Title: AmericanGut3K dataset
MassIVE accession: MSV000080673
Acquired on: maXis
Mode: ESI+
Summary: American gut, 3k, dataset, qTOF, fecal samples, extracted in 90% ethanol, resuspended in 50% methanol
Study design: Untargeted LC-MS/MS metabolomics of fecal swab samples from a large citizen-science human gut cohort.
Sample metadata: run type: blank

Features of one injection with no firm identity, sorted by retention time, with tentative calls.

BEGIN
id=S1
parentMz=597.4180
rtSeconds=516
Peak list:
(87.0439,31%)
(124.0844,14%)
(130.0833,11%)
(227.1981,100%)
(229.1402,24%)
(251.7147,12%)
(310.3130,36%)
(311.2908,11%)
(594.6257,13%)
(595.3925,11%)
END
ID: Tentative composition C30H61O11+. This scan alone may not settle the call. Some main peaks are unassigned, so the spectrum may be mixed.

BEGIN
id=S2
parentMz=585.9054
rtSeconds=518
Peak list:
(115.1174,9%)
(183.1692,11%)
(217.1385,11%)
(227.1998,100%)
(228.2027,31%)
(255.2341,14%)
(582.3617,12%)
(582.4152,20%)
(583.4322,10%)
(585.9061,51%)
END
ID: No confident match or formula.

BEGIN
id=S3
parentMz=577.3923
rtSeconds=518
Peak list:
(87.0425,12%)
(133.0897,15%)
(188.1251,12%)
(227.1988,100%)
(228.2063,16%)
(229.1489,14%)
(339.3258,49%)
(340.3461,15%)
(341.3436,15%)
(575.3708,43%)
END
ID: Tentative composition C30H57O10+. This scan alone may not settle the call.

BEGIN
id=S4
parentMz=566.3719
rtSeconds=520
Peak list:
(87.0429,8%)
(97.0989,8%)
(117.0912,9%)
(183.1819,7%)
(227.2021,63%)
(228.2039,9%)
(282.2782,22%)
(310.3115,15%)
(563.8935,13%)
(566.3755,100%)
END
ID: Small ions: 117.0912 C6H13O2+, 87.0429 C4H7O2+.

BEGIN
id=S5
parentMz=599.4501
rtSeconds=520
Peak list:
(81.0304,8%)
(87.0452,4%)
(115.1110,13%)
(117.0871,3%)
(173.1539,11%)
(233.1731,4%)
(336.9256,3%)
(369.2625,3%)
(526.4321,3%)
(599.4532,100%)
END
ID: Small ions: 173.1539 C10H21O2+.

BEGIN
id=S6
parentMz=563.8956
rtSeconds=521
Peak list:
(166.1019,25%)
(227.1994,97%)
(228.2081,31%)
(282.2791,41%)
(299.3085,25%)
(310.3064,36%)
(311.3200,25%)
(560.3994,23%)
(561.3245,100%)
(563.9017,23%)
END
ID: No confident match or formula.

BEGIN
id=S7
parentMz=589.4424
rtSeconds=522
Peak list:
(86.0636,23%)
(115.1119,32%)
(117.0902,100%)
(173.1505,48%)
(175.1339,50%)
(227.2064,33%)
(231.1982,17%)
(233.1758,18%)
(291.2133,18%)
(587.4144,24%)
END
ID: Tentative composition C36H61O6+. This scan alone may not settle the call.

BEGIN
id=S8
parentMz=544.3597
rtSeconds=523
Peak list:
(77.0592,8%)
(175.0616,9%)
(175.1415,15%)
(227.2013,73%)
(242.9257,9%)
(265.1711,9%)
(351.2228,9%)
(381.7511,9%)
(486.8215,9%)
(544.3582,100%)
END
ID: Small ions: 77.0592 C3H9O2+.

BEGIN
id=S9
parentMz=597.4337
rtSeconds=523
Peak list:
(81.0309,6%) C3H6NaO+
(87.0430,4%) C4H7O2+
(115.1115,16%) C7H15O+
(117.0915,4%) C6H13O2+
(173.1536,16%) C10H21O2+
(185.1378,11%)
(214.1542,10%)
(231.1934,4%)
(233.1754,9%) C12H25O4+
(597.4342,100%) C32H62NaO8+ (precursor)
END
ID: Tentative composition C32H62NaO8+. Another ion of the same compound would help confirm this.

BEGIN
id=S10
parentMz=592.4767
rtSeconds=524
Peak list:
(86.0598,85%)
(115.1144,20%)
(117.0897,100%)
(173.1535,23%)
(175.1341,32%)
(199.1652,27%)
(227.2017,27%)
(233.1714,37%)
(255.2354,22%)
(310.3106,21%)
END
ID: Tentative composition C32H66NO8+. This scan alone may not settle the call.

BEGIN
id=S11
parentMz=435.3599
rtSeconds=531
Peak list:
(95.0810,6%)
(98.9831,100%) H4O4P+
(100.9889,4%)
(116.9956,16%)
(198.9974,4%)
(215.0118,4%)
(231.0167,4%)
(267.1772,6%)
(383.8228,4%)
(433.2943,10%)
END
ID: [M+H]+ of C24H51O4P; best candidate, uncertain: Tris(2-ethylhexyl)phosphate, CCCCC(CC)COP(=O)(OCC(CC)CCCC)OCC(CC)CCCC. Likely class: Organic phosphoric acids and derivatives.
Candidates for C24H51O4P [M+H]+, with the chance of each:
Tris(2-ethylhexyl)phosphate, CCCCC(CC)COP(=O)(OCC(CC)CCCC)OCC(CC)CCCC: 65%
dodecyl dihexyl phosphate, CCCCCCCCCCCCOP(=O)(OCCCCCC)OCCCCCC: 5%
not listed: 30%

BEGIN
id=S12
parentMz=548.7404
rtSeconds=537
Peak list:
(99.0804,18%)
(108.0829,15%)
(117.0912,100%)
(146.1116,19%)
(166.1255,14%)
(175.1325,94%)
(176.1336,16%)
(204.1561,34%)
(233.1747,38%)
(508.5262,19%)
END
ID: Small ions: 117.0912 C6H13O2+.

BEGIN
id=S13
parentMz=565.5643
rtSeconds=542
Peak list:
(265.2533,3%) C18H33O+
(281.2950,11%) C18H37N2+
(282.2804,44%) C18H36NO+
(283.2815,9%)
(299.3056,13%) C18H39N2O+
(309.3256,9%) C20H41N2+
(310.3112,51%) C20H40NO+
(311.3164,9%)
(327.3365,8%) C20H43N2O+
(565.5658,100%) C36H73N2O2+ (precursor)
END
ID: [M+H]+ of C36H72N2O2; probably N-[2-(hexadecanoylamino)ethyl]octadecanamide, CCCCCCCCCCCCCCCCCC(=O)NCCNC(=O)CCCCCCCCCCCCCCC or a near isomer. Likely class: Fatty Acyls.
Candidates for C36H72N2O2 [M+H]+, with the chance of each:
N-[2-(hexadecanoylamino)ethyl]octadecanamide, CCCCCCCCCCCCCCCCCC(=O)NCCNC(=O)CCCCCCCCCCCCCCC: 73%
not listed: 27%

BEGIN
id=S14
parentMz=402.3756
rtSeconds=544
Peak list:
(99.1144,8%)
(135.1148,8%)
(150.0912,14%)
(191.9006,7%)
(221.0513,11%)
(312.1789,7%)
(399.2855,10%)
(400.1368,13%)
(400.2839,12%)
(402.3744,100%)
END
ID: Tentative composition C27H48NO+. This scan alone may not settle the call.

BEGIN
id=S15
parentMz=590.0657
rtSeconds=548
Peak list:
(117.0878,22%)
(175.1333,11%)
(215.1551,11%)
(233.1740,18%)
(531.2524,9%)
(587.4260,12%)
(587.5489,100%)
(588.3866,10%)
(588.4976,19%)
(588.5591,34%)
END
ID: Likely inorganic or metal-containing ion. This scan alone may not settle the call.

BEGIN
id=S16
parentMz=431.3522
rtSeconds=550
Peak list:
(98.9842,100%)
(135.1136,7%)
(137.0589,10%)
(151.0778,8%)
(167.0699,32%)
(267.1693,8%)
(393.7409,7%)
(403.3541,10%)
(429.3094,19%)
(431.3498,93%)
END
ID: Tentative composition C28H47O3+.

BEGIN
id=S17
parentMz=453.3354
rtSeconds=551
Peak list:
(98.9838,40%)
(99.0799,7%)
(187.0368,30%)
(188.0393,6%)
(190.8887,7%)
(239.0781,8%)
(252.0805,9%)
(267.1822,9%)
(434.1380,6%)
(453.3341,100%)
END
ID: Tentative composition C30H45O3+. This scan alone may not settle the call.

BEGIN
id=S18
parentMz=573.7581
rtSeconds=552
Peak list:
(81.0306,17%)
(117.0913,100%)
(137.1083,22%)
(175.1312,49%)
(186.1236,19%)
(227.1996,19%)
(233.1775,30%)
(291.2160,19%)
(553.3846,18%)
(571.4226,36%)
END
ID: Small ions: 117.0913 C6H13O2+.

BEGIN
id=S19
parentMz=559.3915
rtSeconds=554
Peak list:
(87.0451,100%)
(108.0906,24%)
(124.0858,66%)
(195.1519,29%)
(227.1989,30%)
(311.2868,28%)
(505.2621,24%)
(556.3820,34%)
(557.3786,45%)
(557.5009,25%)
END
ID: Unassigned.

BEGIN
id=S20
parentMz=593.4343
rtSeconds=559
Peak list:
(99.0805,17%) C6H11O+
(117.0910,100%) C6H13O2+
(175.1325,45%) C9H19O3+
(186.1240,51%)
(215.1475,26%)
(233.1729,42%) C12H25O4+
(310.3143,35%)
(311.3079,15%)
(407.2937,16%)
(429.2788,14%) C18H41N2O9+
END
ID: A weak lead: HexCer 24:1;O3, C30H57NO9, [M+NH4]+. This scan alone may not settle the call.

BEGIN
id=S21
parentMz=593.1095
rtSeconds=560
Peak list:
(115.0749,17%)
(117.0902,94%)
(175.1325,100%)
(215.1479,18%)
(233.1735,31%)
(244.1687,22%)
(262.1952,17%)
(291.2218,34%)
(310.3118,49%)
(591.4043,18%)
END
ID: Unassigned.

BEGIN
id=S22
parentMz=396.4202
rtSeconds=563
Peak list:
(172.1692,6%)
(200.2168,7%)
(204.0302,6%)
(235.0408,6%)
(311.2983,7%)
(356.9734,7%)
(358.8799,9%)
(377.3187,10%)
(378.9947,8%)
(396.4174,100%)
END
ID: Ion formula C26H54NO+; adduct and structure open. This scan alone may not settle the call.

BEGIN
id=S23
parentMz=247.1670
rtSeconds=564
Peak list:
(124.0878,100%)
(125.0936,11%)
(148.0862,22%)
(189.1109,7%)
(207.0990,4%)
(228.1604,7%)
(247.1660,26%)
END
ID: Tentative composition C12H19N6+. This scan alone may not settle the call.

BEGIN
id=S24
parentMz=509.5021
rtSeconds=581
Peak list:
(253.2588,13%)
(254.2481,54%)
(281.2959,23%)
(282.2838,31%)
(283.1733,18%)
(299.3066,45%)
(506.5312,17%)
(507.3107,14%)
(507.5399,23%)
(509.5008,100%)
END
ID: Tentative composition C32H65N2O2+. This scan alone may not settle the call.

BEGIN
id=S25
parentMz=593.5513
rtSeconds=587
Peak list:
(87.0430,5%) C4H7O2+
(149.1355,6%)
(163.1523,5%)
(255.0202,6%)
(265.2546,12%)
(299.3140,5%)
(311.2946,100%) C20H39O2+
(312.2974,19%)
(591.3034,7%)
(591.3747,7%)
END
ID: Tentative composition C38H73O4+.

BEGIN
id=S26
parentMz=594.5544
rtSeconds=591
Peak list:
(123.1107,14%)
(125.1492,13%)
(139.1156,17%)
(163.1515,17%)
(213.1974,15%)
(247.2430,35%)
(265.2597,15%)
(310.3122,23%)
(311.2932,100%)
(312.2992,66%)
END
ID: Tentative composition C38H73O4+. The selected precursor is its M+1 isotope peak.

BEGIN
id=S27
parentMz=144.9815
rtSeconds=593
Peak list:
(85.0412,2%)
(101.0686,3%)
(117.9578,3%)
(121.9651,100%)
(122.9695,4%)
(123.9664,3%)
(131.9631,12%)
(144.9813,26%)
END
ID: Likely inorganic or metal-containing ion.

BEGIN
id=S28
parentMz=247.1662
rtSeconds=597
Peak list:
(80.9498,4%)
(124.0863,100%) C6H10N3+
(125.0002,6%)
(125.0884,11%)
(148.0872,8%) C8H10N3+ (loss of C4H9N3)
(165.1162,6%)
(166.1156,3%)
(193.1196,4%) C8H13N6+ (loss of C4H6)
(206.1402,6%) C10H16N5+ (loss of C2H3N)
(247.1663,23%) C12H19N6+ (precursor)
END
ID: Tentative composition C12H19N6+.

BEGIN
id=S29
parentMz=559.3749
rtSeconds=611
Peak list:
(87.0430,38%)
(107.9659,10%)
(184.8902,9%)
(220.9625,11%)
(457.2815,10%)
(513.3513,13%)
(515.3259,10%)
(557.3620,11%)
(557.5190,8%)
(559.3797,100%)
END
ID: Small ions: 87.0430 C4H7O2+.

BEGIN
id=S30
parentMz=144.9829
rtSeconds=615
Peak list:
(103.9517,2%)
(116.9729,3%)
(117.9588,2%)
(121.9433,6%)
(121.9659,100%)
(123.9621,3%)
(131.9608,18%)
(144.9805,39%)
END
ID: Likely inorganic or metal-containing ion.
